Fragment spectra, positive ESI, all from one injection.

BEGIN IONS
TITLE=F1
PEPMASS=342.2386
70.0658 410 C4H8N+
84.0448 53 C4H6NO+
86.0962 335 C5H12N+
87.0987 46
98.0589 38
105.0334 78 C7H5O+
116.0703 290 C5H10NO2+
125.0701 65 C6H9N2O+
141.1006 60
156.1020 100 C8H14NO2+
163.0742 44 C10H11O2+
167.0802 98 C8H11N2O2+
183.1474 134
184.1079 52 C8H14N3O2+
195.0762 47
197.1278 206 C10H17N2O2+
201.1216 183
212.1017 54 C9H14N3O3+
229.1540 999 C11H21N2O3+
230.1577 111
247.1089 79
327.1012 58
END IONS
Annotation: [M+H]+ of C17H31N3O4; probably diprotin A, CCC(C)C(N)C(=O)N1CCCC1C(=O)NC(C(=O)O)C(C)CC or a near isomer. Confidence 0.76. Elutes at 3.2 min.
Ranked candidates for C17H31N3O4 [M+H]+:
24% diprotin A, CCC(C)C(N)C(=O)N1CCCC1C(=O)NC(C(=O)O)C(C)CC
6% Ile-Pro-Leu, CCC(C)C(N)C(=O)N1CCCC1C(=O)NC(CC(C)C)C(=O)O
6% CCC(C)C(N)C(=O)N1CCCC1C(=O)NC(C(=O)O)C(C)(C)C
6% Leu-Pro-Ile, CCC(C)C(NC(=O)C1CCCN1C(=O)C(N)CC(C)C)C(=O)O
58% not listed

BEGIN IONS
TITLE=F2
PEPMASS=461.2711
70.0654 217 C4H8N+
86.0967 74 C5H12N+
120.0810 518 C8H10N+
121.0834 73
126.0541 93 C6H8NO2+
169.1324 84 C9H17N2O+
195.1140 74
197.1278 70 C10H17N2O2+
215.1377 726 C10H19N2O3+
216.1443 71
217.1328 266 C13H17N2O+
218.1375 72
245.1262 181 C12H18N2NaO2+
251.1355 293 C11H20N2NaO3+
312.1916 371
318.2159 154 C18H28N3O2+
348.1845 87
364.1830 72 C16H27N3NaO5+ loss of C6H11N
364.2195 524 C17H31N3NaO4+ loss of C5H7NO
365.2251 184
459.2552 69
461.2723 999 C22H38N4NaO5+ precursor
END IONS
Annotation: C22H38N4NaO5+; most likely C22H38N4O5 as [M+Na]+. No structure assigned. Class: Polypeptides. Another ion of the same compound would help confirm this. Confidence 0.89. Elutes at 3.4 min.

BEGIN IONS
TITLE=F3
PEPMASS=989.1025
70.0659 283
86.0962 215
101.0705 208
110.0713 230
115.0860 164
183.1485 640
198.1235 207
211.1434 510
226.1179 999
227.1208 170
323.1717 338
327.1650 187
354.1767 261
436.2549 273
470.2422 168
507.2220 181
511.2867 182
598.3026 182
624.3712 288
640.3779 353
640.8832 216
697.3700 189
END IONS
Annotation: Small ions: 115.0860 C5H11N2O+, 101.0705 C4H9N2O+, 86.0962 C5H12N+. Often a marker: 86.0962 (leucine or isoleucine immonium); isomers are possible. No confident formula. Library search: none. Elutes at 5.0 min.

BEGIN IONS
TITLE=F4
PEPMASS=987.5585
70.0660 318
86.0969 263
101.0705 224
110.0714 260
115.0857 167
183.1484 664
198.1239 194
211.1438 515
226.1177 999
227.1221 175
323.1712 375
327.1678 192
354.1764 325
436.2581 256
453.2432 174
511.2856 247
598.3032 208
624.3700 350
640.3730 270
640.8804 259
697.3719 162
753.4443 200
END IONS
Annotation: Small ions: 115.0857 C5H11N2O+, 101.0705 C4H9N2O+, 86.0969 C5H12N+. Often a marker: 86.0969 (leucine or isoleucine immonium); isomers are possible. No confident formula. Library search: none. Elutes at 5.0 min.

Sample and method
Species: Homo sapiens
Instrument: maXis
Sample: clinical group: preterm infant; method: C18 RP-UHPLC, positive mode, Bruker maXis; material: milk feed
Dataset: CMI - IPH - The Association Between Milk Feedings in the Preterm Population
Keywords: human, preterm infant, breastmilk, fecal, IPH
